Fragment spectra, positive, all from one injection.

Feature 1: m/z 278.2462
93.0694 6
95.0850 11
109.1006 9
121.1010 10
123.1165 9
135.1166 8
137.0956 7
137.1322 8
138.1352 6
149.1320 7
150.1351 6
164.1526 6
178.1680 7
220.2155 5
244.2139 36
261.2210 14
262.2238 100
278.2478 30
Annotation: Ion formula probably C18H32NO+. A better scan would help confirm this. Some main peaks are unassigned, so the spectrum may be mixed. Eluted at 11.1 min.

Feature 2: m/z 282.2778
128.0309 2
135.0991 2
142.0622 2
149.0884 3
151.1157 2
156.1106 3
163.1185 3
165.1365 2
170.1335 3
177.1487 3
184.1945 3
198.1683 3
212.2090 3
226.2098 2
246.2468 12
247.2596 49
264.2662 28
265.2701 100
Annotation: Ion formula probably C18H36NO+. Some main peaks are unassigned, so the spectrum may be mixed. Eluted at 12.6 min.

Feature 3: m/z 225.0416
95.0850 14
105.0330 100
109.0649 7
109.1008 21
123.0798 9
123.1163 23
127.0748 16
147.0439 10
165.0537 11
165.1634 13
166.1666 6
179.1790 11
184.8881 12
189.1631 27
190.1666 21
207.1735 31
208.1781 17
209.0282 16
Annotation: By mass alone: 109.0649 C7H9O+. No confident formula. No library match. Eluted at 12.5 min.

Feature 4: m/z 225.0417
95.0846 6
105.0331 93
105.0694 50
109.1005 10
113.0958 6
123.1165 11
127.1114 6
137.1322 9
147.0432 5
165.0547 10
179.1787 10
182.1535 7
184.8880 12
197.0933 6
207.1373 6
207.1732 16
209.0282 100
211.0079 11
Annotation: By mass alone: 105.0694 C8H9+. No confident formula. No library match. Eluted at 11.4 min.

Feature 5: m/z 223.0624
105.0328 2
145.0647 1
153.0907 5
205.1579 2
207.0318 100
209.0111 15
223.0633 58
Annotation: Likely siloxane background ion. Confidence 0.95. Eluted at 11.3 min.

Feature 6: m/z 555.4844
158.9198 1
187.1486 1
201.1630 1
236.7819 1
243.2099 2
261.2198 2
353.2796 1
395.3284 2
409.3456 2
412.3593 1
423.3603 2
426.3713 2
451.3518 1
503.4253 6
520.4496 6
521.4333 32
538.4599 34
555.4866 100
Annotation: Ion formula probably C36H63N2O2+. A better scan would help confirm this. Confidence 0.77. Eluted at 11.6 min.
Peaks: m/z 243.2099 C18H27+; m/z 261.2198 C18H29O+; m/z 395.3284 C28H43O+; m/z 409.3456 C29H45O+; m/z 423.3603 C30H47O+; m/z 426.3713 C29H48NO+; m/z 520.4496 C36H58NO+ (loss of H2O + NH3); m/z 538.4599 C36H60NO2+ (loss of NH3); m/z 555.4866 precursor

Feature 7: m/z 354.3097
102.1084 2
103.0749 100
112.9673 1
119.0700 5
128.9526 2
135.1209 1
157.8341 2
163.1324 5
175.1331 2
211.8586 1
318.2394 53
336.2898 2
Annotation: Likely siloxane background ion. A better scan would help confirm this. Confidence 0.93. Eluted at 12.0 min.

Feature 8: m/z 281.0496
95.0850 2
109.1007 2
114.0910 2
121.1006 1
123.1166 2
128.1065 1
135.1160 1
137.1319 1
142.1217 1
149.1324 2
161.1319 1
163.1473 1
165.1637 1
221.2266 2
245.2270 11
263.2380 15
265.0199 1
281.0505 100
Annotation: No confident formula. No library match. Eluted at 11.5 min.

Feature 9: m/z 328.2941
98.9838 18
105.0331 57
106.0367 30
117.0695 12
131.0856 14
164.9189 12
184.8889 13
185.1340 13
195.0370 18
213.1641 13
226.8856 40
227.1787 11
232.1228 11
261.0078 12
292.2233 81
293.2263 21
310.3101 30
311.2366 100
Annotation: Ion formula probably C18H38N3O2+. A better scan would help confirm this. Eluted at 12.2 min.

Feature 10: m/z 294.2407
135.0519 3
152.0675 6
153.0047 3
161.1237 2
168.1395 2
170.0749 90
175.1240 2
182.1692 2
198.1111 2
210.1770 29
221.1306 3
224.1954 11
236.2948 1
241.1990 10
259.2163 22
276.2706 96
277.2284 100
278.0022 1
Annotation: Ion formula probably C18H32NO2+. A better scan would help confirm this. Some main peaks are unassigned, so the spectrum may be mixed. Eluted at 11.9 min.

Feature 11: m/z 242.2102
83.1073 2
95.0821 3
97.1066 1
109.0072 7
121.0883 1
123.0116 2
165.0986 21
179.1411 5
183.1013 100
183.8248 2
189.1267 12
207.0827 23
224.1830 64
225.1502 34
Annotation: Ion formula C14H28NO2+; adduct and structure open. A better scan would help confirm this. Some main peaks are unassigned, so the spectrum may be mixed. Eluted at 12.2 min.

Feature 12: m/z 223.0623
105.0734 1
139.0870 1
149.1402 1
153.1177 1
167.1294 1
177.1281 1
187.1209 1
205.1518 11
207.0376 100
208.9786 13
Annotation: Likely siloxane background ion. A better scan would help confirm this. Confidence 0.93. Eluted at 12.3 min.

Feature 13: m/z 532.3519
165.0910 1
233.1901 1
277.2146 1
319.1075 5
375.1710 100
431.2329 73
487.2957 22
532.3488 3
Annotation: Neutral losses: C2H7N to 487.2957. Formula candidates: C31H51NO4P+ (score 0.80, explains 100%). The first would be C31H50NO4P as [M+H]+. Assuming C31H51NO4P+: peaks explained: 487.2957 C29H44O4P+, 431.2329 C25H36O4P+, 375.1710 C21H28O4P+, 319.1075 C17H20O4P+. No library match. Eluted at 12.5 min.

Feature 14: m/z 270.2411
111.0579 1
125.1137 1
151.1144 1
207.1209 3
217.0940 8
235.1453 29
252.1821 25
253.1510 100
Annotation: Ion formula probably C16H32NO2+. A better scan would help confirm this. Some main peaks are unassigned, so the spectrum may be mixed. Eluted at 11.9 min.

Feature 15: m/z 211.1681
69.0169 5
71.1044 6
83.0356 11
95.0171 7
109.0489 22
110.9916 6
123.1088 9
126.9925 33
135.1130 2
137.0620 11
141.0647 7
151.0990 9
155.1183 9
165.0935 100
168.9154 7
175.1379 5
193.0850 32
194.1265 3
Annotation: Ion formula probably C13H23O2+. A better scan would help confirm this. Some main peaks are unassigned, so the spectrum may be mixed. Eluted at 11.6 min.

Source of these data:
Sample origin: Homo sapiens
Mass spectrometer: LTQ Orbitrap Velos
Material: Calu-3 2B4 cells
Time: 3 hours
Method: lipidomics, positive mode
Treatment: MERS-CoV delta16 mutant infection
Project: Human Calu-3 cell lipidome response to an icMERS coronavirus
